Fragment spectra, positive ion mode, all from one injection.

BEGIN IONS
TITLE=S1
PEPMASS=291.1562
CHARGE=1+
67.055 4 C5H7+
69.034 8 C4H5O+
81.034 18 C5H5O+
81.070 9 C6H9+
93.070 4 C7H9+
98.975 3
107.086 3 C8H11+
109.028 8 C6H5O2+
109.065 4 C7H9O+
121.065 4 C8H9O+
131.086 3 C10H11+
135.081 8 C9H11O+
136.062 4
145.028 17
147.044 32 C9H7O2+
149.096 4 C10H13O+
151.039 3 C8H7O3+
177.055 51
178.058 3
189.055 11
273.184 4
291.156 100 C15H24NaO4+ (precursor)
END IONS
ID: Tentative composition C15H24NaO4+. A better scan would help confirm this. Observed at 193 s.

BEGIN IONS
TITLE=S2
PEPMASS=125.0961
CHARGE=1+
55.018 12 C3H3O+
55.055 66 C4H7+
65.039 8 C5H5+
67.055 14 C5H7+
69.034 8 C4H5O+
69.070 18 C5H9+
71.952 3
79.054 25 C6H7+
81.070 39 C6H9+
83.049 12 C5H7O+
83.086 8 C6H11+
84.960 46
91.054 4 C7H7+
97.028 7
97.065 3 C6H9O+
97.101 37 C7H13+
102.970 10
105.070 3
107.086 22 C8H11+
111.044 15
120.981 3
125.096 100 C8H13O+ (precursor)
END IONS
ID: C8H13O+; most likely C8H12O as [M+H]+. No structure assigned. Observed at 195 s.

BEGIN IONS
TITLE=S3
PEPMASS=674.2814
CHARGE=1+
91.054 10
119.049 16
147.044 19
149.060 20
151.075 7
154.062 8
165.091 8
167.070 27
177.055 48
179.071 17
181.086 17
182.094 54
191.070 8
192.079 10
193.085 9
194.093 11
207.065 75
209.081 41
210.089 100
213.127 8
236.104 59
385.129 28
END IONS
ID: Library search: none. Formula candidates: C34H44NO13+ (score 0.22, explains 97%). By mass alone: 167.070 C9H11O3+, 91.054 C7H7+. Observed at 195 s.

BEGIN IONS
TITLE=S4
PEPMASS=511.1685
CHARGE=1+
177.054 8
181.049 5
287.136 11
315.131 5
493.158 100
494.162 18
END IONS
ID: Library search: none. Formula candidates: C24H28N2NaO9+ (score 0.88, explains 76%). Top candidate: [M+Na]+ of C24H28N2O9. Assuming C24H28N2NaO9+: fragment formulas: 493.158 C24H26N2NaO8+, 315.131 C15H20N2NaO4+, 287.136 C14H20N2NaO3+, 181.049 C9H9O4+, 177.054 C10H9O3+. Mass differences fit H2O to 493.158. Observed at 195 s.

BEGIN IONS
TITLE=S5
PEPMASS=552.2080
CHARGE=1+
81.034 6 C5H5O+
85.029 24 C4H5O2+
97.028 7 C5H5O2+
137.060 100 C8H9O2+
143.049 9 C10H7O+
145.049 7 C6H9O4+
151.039 13 C8H7O3+
160.052 9
175.075 83 C11H11O2+
176.079 5
177.055 7 C10H9O3+
187.039 11 C11H7O3+
187.076 19 C12H11O2+
201.054 17 C12H9O3+
205.086 5 C12H13O3+
219.065 89 C12H11O4+
220.069 6
231.066 9 C13H11O4+
249.076 22 C13H13O5+
271.097 7 C16H15O4+
311.128 10 C19H19O4+
355.118 6 C20H19O6+
END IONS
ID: [M+NH4]+ of C26H30O12; a weak lead is COc1cc(C2OC(=O)C3C(c4ccc(OC5OC(CO)C(O)C(O)C5O)c(OC)c4)OCC23)ccc1O or something close to it. Class: Lignan glycosides. Observed at 196 s.
Candidates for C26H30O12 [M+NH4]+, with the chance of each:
COc1cc(C2OC(=O)C3C(c4ccc(OC5OC(CO)C(O)C(O)C5O)c(OC)c4)OCC23)ccc1O (18%)
COc1cc(C2OCC3C(c4ccc(OC5OC(CO)C(O)C(O)C5O)c(OC)c4)OC(=O)C23)ccc1O (in silico) (3%)
none of these (79%)

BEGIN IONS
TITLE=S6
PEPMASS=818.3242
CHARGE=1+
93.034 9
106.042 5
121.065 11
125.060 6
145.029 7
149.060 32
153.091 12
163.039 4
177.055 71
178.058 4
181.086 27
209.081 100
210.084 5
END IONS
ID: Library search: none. Formula: undetermined. By mass alone: 153.091 C9H13O2+, 125.060 C7H9O2+, 121.065 C8H9O+, 93.034 C6H5O+. Observed at 197 s.

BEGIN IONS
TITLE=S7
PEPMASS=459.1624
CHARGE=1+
85.029 4 C4H5O2+
121.028 9 C7H5O2+
145.028 8 C9H5O2+
147.044 12 C9H7O2+
151.039 31 C8H7O3+
177.055 27 C10H9O3+
217.048 6
232.071 100 C11H13NaO4+•
233.076 9
367.083 5
459.164 71 C22H28NaO9+ (precursor)
END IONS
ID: C22H28NaO9+; most likely C22H28O9 as [M+Na]+. No structure assigned. A better scan would help confirm this. Observed at 197 s.
Candidates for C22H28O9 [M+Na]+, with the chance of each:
COc1cc(C(O)C(CO)Oc2c(OC)cc(C=CCO)cc2OC)cc(OC)c1O (40%)
none of these (60%)

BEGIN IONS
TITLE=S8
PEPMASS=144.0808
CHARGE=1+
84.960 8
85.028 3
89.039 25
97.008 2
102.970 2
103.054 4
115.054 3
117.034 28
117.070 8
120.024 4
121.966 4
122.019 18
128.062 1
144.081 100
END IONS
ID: Tentative composition C10H10N+. Observed at 198 s.

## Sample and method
Source given for the study: C57BL/6N
Acquired on: Q Exactive
Preparation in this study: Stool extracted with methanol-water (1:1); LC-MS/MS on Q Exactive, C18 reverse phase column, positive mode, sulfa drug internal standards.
Time: post stress
Latitude and longitude as deposited: 42.06 N, 87.67 W
Extract: methanol-water (1:1)
Method: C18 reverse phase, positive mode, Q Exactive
Material: rodent bedding
Project: ONR Primary - Stool
Tags: sleep, GNPS, ONR, Stool, Metabolomics
